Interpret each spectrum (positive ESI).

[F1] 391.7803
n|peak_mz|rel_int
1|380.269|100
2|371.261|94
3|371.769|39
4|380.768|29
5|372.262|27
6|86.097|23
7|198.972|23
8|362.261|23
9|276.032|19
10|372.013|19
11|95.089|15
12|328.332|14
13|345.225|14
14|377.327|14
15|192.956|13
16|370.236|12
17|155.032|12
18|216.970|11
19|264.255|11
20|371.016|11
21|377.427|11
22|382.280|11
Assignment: Low-mass fragments fit 86.097 C5H12N+. No formula scored well. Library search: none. It comes off at 9.1 min.

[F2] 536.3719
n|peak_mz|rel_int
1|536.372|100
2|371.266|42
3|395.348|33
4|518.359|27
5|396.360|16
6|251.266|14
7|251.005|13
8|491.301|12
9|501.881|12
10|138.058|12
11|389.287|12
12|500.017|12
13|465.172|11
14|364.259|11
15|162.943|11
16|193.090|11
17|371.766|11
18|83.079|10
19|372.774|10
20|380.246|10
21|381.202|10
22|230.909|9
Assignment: Ion formula probably C27H55NO7P+. It comes off at 9.2 min.

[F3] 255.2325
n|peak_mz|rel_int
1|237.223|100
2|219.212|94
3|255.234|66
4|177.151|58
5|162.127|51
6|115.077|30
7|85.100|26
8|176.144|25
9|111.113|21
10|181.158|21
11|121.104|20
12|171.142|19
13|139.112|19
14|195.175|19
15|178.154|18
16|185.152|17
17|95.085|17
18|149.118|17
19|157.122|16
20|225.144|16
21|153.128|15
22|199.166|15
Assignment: Ion formula C16H31O2+; adduct and structure open. It comes off at 9.2 min.

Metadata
Organism: Mus musculus
Acquired on: maXis
Study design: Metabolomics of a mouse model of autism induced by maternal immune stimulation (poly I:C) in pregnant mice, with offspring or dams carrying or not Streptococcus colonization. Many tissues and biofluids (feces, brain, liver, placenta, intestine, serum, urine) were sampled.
Sample metadata: material: fetal intestine; treatment: saline, Streptococcus
Project: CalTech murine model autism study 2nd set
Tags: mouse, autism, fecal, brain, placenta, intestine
